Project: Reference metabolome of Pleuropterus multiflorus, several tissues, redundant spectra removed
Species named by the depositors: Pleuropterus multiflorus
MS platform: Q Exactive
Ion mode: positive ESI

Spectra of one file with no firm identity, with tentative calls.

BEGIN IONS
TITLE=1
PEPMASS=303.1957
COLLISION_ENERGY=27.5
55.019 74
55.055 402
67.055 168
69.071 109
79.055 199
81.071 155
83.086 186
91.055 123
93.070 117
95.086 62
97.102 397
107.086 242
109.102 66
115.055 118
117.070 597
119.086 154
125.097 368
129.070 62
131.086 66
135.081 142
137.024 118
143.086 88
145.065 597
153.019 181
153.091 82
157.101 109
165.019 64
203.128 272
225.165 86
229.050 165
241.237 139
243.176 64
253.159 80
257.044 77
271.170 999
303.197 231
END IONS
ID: Ion C19H27O3+, likely [M+H]+ of C19H26O3; structure open. (p = 0.78).
Peak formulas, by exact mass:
- 55.019 C3H3O+
- 55.055 C4H7+
- 67.055 C5H7+
- 69.071 C5H9+
- 79.055 C6H7+
- 81.071 C6H9+
- 83.086 C6H11+
- 91.055 C7H7+
- 93.070 C7H9+
- 95.086 C7H11+
- 97.102 C7H13+
- 107.086 C8H11+
- 109.102 C8H13+
- 115.055 C9H7+
- 117.070 C9H9+
- 119.086 C9H11+
- 125.097 C8H13O+
- 129.070 C10H9+
- 131.086 C10H11+
- 135.081 C9H11O+
- 137.024 C7H5O3+
- 143.086 C11H11+
- 145.065 C10H9O+
- 153.091 C9H13O2+
- 157.101 C12H13+
- 225.165 C17H21+ (loss of C2H6O3)
- 243.176 C17H23O+ (loss of C2H4O2)
- 253.159 C18H21O+ (loss of CH6O2)
- 271.170 C18H23O2+ (loss of CH4O)
- 303.197 C19H27O3+ precursor

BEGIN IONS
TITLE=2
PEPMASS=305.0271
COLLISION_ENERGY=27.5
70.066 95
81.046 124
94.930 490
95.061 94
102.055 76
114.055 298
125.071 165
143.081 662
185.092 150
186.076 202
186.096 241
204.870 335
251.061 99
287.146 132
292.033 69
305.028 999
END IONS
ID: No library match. No formula scored well. Fragments with one fitting formula: 125.071 C6H9N2O+, 114.055 C5H8NO2+, 102.055 C4H8NO2+, 81.046 C4H5N2+.

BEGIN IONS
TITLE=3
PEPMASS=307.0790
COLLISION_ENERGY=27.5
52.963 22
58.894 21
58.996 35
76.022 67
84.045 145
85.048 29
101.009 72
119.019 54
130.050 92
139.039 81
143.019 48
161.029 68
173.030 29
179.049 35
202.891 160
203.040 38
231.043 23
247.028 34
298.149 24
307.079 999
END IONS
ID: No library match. No formula scored well. Fragments with one fitting formula: 139.039 C7H7O3+, 130.050 C5H8NO3+, 84.045 C4H6NO+.

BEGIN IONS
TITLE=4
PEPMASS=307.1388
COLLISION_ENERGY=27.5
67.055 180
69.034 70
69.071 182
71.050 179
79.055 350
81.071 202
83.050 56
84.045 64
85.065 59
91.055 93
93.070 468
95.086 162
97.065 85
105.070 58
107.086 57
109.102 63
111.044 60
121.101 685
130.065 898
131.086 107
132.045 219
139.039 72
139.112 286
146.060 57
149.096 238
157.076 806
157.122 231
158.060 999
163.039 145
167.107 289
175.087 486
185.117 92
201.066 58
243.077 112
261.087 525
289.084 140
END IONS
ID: Ion C13H23O8+, likely [M+H]+ of C13H22O8; structure open. Some main peaks are unassigned, so the spectrum may be mixed.

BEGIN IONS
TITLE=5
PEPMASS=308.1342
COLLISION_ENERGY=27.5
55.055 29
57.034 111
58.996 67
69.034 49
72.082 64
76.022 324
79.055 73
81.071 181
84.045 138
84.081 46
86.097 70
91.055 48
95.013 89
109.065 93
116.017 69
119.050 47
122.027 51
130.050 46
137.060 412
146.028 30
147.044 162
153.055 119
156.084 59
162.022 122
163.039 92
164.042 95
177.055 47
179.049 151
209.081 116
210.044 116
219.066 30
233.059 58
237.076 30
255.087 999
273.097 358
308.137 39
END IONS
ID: Ion formula probably C12H22NO8+. (p = 0.74).
Peak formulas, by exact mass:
- 57.034 C3H5O+
- 69.034 C4H5O+
- 72.082 C4H10N+
- 79.055 C6H7+
- 81.071 C6H9+
- 84.045 C4H6NO+
- 84.081 C5H10N+
- 86.097 C5H12N+
- 91.055 C7H7+
- 95.013 C5H3O2+
- 109.065 C7H9O+
- 119.050 C8H7O+
- 130.050 C5H8NO3+
- 137.060 C8H9O2+
- 147.044 C9H7O2+
- 153.055 C8H9O3+
- 163.039 C9H7O3+
- 177.055 C10H9O3+
- 209.081 C11H13O4+ (loss of CH9NO4)
- 255.087 C12H15O6+ (loss of 2 H2O + NH3)
- 273.097 C12H17O7+ (loss of H2O + NH3)
- 308.137 C12H22NO8+ precursor

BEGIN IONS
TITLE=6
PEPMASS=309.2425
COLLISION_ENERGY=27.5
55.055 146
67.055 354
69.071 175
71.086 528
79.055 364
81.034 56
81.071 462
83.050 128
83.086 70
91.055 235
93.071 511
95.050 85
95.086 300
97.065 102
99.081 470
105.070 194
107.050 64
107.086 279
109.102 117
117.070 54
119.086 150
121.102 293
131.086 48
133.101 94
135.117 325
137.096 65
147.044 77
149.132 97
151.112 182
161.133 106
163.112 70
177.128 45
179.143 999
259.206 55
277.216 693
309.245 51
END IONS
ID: Tentatively the lipid FA 18:3;O methyl ester (C19H32O3, [M+H]+). (p = 0.65).
Peak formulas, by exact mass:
- 55.055 C4H7+
- 67.055 C5H7+
- 69.071 C5H9+
- 71.086 C5H11+
- 79.055 C6H7+
- 81.034 C5H5O+
- 81.071 C6H9+
- 83.050 C5H7O+
- 83.086 C6H11+
- 91.055 C7H7+
- 93.071 C7H9+
- 95.050 C6H7O+
- 95.086 C7H11+
- 97.065 C6H9O+
- 99.081 C6H11O+
- 105.070 C8H9+
- 107.050 C7H7O+
- 107.086 C8H11+
- 109.102 C8H13+
- 117.070 C9H9+
- 119.086 C9H11+
- 121.102 C9H13+
- 131.086 C10H11+
- 133.101 C10H13+
- 135.117 C10H15+
- 137.096 C9H13O+
- 149.132 C11H17+
- 151.112 C10H15O+
- 161.133 C12H17+
- 163.112 C11H15O+
- 177.128 C12H17O+
- 179.143 C12H19O+
- 259.206 C18H27O+ (loss of CH6O2)
- 277.216 C18H29O2+ (loss of CH4O)
- 309.245 C19H33O3+ precursor

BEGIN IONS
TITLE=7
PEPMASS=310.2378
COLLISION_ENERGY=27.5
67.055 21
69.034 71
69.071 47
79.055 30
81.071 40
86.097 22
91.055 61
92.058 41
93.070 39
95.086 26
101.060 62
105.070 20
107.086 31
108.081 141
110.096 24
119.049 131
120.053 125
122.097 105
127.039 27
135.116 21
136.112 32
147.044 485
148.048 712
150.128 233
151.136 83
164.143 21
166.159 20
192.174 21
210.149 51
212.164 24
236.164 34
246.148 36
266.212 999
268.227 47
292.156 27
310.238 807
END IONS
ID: Ion formula probably C18H32NO3+. (p = 0.76).
Peak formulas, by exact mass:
- 69.034 C4H5O+
- 69.071 C5H9+
- 81.071 C6H9+
- 91.055 C7H7+
- 101.060 C5H9O2+
- 108.081 C7H10N+
- 119.049 C8H7O+
- 122.097 C8H12N+
- 147.044 C9H7O2+
- 150.128 C10H16N+
- 210.149 C12H20NO2+
- 266.212 C16H28NO2+ (loss of C2H4O)
- 268.227 C16H30NO2+ (loss of C2H2O)
- 310.238 C18H32NO3+ precursor

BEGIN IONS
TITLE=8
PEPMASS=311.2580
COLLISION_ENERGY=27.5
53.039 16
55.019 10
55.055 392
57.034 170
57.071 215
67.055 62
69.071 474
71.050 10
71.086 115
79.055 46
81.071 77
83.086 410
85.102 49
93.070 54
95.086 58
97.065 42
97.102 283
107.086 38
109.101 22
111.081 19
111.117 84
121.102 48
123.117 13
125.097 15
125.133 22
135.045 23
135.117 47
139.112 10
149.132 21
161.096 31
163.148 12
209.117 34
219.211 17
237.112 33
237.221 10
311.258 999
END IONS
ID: Tentatively the lipid MG 16:1 (C19H36O4, [M+H-H2O]+). (p = 0.52).
Peak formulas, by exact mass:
- 55.055 C4H7+
- 57.034 C3H5O+
- 57.071 C4H9+
- 67.055 C5H7+
- 69.071 C5H9+
- 71.086 C5H11+
- 79.055 C6H7+
- 81.071 C6H9+
- 83.086 C6H11+
- 85.102 C6H13+
- 93.070 C7H9+
- 95.086 C7H11+
- 97.065 C6H9O+
- 97.102 C7H13+
- 107.086 C8H11+
- 109.101 C8H13+
- 111.081 C7H11O+
- 111.117 C8H15+
- 121.102 C9H13+
- 125.133 C9H17+
- 135.117 C10H15+
- 149.132 C11H17+
- 161.096 C11H13O+
- 311.258 C19H35O3+ precursor

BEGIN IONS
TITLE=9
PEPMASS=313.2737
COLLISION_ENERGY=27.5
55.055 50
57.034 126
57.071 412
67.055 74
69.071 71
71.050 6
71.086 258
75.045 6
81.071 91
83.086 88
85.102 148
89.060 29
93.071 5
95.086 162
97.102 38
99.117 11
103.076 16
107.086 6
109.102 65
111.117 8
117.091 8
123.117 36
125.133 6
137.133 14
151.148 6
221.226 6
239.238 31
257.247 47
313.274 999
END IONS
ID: Probably MG 16:0, C19H38O4, as [M+H-H2O]+. (p = 0.84).
Peak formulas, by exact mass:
- 55.055 C4H7+
- 57.034 C3H5O+
- 57.071 C4H9+
- 67.055 C5H7+
- 69.071 C5H9+
- 71.086 C5H11+
- 81.071 C6H9+
- 83.086 C6H11+
- 85.102 C6H13+
- 95.086 C7H11+
- 97.102 C7H13+
- 109.102 C8H13+
- 123.117 C9H15+
- 239.238 C16H31O+ (loss of C3H6O2)
- 257.247 C16H33O2+ (loss of C3H4O)
- 313.274 C19H37O3+ precursor

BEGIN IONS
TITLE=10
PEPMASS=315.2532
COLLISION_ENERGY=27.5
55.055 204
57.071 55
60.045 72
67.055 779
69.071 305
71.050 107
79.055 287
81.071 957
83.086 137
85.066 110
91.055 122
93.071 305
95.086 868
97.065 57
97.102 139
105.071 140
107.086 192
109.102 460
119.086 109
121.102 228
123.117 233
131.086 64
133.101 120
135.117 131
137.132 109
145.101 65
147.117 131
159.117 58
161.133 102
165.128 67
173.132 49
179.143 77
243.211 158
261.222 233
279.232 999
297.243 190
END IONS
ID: Tentatively the lipid FA 18:1;O2 (C18H34O4, [M+H]+). (p = 0.54).
Peak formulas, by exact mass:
- 55.055 C4H7+
- 57.071 C4H9+
- 67.055 C5H7+
- 69.071 C5H9+
- 71.050 C4H7O+
- 79.055 C6H7+
- 81.071 C6H9+
- 83.086 C6H11+
- 85.066 C5H9O+
- 91.055 C7H7+
- 93.071 C7H9+
- 95.086 C7H11+
- 97.065 C6H9O+
- 97.102 C7H13+
- 105.071 C8H9+
- 107.086 C8H11+
- 109.102 C8H13+
- 119.086 C9H11+
- 121.102 C9H13+
- 123.117 C9H15+
- 131.086 C10H11+
- 133.101 C10H13+
- 135.117 C10H15+
- 137.132 C10H17+
- 145.101 C11H13+
- 147.117 C11H15+
- 159.117 C12H15+
- 161.133 C12H17+
- 165.128 C11H17O+
- 173.132 C13H17+
- 243.211 C18H27+ (loss of H8O4)
- 261.222 C18H29O+ (loss of 3 H2O)
- 279.232 C18H31O2+ (loss of 2 H2O)
- 297.243 C18H33O3+ (loss of H2O)

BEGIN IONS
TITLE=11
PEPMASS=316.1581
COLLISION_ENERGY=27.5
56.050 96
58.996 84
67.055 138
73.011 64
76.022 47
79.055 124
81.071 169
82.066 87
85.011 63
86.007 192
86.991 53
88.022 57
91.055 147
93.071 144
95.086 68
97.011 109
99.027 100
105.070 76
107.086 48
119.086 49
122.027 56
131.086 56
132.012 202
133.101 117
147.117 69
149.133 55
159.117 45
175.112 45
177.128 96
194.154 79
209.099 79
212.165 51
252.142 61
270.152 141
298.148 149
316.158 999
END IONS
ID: Ion C15H26NO4S+, likely [M+H]+ of C15H25NO4S; structure open. (p = 0.78).
Candidates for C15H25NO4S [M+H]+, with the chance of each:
- O=C(O)CCCCCCC=CCCC1NC(C(=O)O)CS1 (in silico) (0.11)
- not listed (0.89)
Peak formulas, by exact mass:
- 56.050 C3H6N+
- 58.996 C2H3S+
- 67.055 C5H7+
- 73.011 C3H5S+
- 76.022 C2H6NS+
- 79.055 C6H7+
- 81.071 C6H9+
- 82.066 C5H8N+
- 85.011 C4H5S+
- 86.007 C3H4NS+
- 86.991 C3H3OS+
- 88.022 C3H6NS+
- 91.055 C7H7+
- 93.071 C7H9+
- 95.086 C7H11+
- 97.011 C5H5S+
- 99.027 C5H7S+
- 105.070 C8H9+
- 107.086 C8H11+
- 119.086 C9H11+
- 122.027 C3H8NO2S+
- 131.086 C10H11+
- 132.012 C4H6NO2S+
- 133.101 C10H13+
- 147.117 C11H15+
- 149.133 C11H17+
- 159.117 C12H15+
- 175.112 C12H15O+
- 177.128 C12H17O+
- 194.154 C12H20NO+
- 209.099 C12H17OS+
- 212.165 C12H22NO2+
- 252.142 C14H22NOS+ (loss of CH2O2 + H2O)
- 270.152 C14H24NO2S+ (loss of CH2O2)
- 298.148 C15H24NO3S+ (loss of H2O)
- 316.158 C15H26NO4S+ precursor

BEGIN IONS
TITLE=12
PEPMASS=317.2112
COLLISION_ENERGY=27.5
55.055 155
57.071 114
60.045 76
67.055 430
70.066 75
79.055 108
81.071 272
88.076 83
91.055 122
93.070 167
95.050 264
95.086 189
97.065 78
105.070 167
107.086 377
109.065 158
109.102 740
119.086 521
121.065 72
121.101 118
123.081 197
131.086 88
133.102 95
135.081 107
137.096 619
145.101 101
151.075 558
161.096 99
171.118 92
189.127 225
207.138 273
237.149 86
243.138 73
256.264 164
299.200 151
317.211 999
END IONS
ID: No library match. No formula scored well. Fragments with one fitting formula: 171.118 C13H15+, 145.101 C11H13+, 137.096 C9H13O+, 135.081 C9H11O+, 133.102 C10H13+, 131.086 C10H11+, 123.081 C8H11O+, 121.101 C9H13+, 121.065 C8H9O+, 119.086 C9H11+, 109.102 C8H13+, 109.065 C7H9O+, 107.086 C8H11+, 105.070 C8H9+, 97.065 C6H9O+, 95.086 C7H11+, 95.050 C6H7O+, 93.070 C7H9+, 91.055 C7H7+, 88.076 C4H10NO+, 81.071 C6H9+, 79.055 C6H7+, 70.066 C4H8N+, 60.045 C2H6NO+.

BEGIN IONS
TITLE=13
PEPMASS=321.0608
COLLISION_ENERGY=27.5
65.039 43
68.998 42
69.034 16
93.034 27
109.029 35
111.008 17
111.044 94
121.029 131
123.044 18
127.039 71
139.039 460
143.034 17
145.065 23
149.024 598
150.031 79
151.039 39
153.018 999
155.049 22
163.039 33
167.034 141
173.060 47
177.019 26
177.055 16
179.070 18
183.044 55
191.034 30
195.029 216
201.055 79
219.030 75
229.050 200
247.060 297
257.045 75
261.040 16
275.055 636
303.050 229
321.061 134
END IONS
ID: Tentatively Dihydromyricetin, O=C1c2c(O)cc(O)cc2OC(c2cc(O)c(O)c(O)c2)C1O (C15H12O8, [M+H]+). (p = 0.64).
Candidates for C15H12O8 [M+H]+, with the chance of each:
- Dihydromyricetin, O=C1c2c(O)cc(O)cc2OC(c2cc(O)c(O)c(O)c2)C1O (0.64)
- O=C1C(O)c2c(O)cc(O)cc2OC1c1ccc(O)c(O)c1O (0.15)
- O=C1c2c(O)cc(O)cc2OC(c2cc(O)c(O)cc2O)C1O (0.05)
- O=C1c2c(O)cc(O)cc2OC(c2c(O)cc(O)cc2O)C1O (0.05)
- not listed (0.11)
Peak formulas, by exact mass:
- 65.039 C5H5+
- 68.998 C3HO2+
- 111.044 C6H7O2+
- 121.029 C7H5O2+
- 127.039 C6H7O3+
- 139.039 C7H7O3+
- 149.024 C8H5O3+
- 153.018 C7H5O4+
- 167.034 C8H7O4+
- 173.060 C11H9O2+
- 183.044 C12H7O2+
- 195.029 C9H7O5+
- 201.055 C12H9O3+
- 219.030 C11H7O5+
- 229.050 C13H9O4+ (loss of C2H4O4)
- 247.060 C13H11O5+ (loss of C2H2O3)
- 257.045 C14H9O5+ (loss of CH2O2 + H2O)
- 275.055 C14H11O6+ (loss of CH2O2)
- 303.050 C15H11O7+ (loss of H2O)
- 321.061 C15H13O8+ precursor

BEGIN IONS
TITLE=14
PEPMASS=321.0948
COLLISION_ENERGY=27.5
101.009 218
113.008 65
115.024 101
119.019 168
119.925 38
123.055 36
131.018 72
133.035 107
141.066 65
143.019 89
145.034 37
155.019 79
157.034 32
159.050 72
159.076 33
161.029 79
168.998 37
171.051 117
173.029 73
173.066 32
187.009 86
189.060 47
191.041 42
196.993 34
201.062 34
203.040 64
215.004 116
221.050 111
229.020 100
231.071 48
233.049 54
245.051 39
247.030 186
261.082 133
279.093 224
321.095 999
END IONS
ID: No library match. No formula scored well. Fragments with one fitting formula: 159.076 C6H11N2O3+, 141.066 C6H9N2O2+, 123.055 C6H7N2O+.

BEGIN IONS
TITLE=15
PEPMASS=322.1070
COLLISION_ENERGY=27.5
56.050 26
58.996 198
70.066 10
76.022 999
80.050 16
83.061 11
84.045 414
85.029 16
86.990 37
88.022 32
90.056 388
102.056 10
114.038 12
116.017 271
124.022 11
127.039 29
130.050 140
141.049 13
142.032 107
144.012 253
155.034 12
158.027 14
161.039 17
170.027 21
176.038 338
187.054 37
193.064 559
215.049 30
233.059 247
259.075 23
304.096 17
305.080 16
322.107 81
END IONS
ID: [M+H]+ of C11H19N3O6S; a weak lead is COC(=O)CNC(=O)C(CS)NC(=O)CCC(N)C(=O)O or something close to it. (p = 0.63).
Candidates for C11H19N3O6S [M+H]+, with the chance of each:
- COC(=O)CNC(=O)C(CS)NC(=O)CCC(N)C(=O)O (0.63)
- not listed (0.37)
Peak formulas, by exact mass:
- 58.996 C2H3S+
- 76.022 C2H6NS+
- 84.045 C4H6NO+
- 90.056 C3H8NO2+
- 116.017 C4H6NOS+
- 130.050 C5H8NO3+
- 142.032 C6H8NOS+
- 144.012 C5H6NO2S+
- 176.038 C6H10NO3S+
- 193.064 C6H13N2O3S+
- 233.059 C8H13N2O4S+ (loss of C3H7NO2)
- 322.107 C11H20N3O6S+ precursor

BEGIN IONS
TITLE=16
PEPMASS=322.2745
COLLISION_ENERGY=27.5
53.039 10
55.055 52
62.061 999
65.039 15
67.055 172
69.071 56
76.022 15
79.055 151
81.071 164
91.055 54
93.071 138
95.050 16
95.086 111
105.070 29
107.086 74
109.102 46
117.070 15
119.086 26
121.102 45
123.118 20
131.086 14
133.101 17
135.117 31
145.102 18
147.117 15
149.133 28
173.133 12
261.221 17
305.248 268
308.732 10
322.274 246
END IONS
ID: Tentatively the lipid NAE 18:3 (C20H35NO2, [M+H]+). (p = 0.96).
Peak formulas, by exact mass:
- 55.055 C4H7+
- 62.061 C2H8NO+
- 67.055 C5H7+
- 69.071 C5H9+
- 79.055 C6H7+
- 81.071 C6H9+
- 91.055 C7H7+
- 93.071 C7H9+
- 95.086 C7H11+
- 107.086 C8H11+
- 109.102 C8H13+
- 121.102 C9H13+
- 305.248 C20H33O2+ (loss of NH3)
- 322.274 C20H36NO2+ precursor
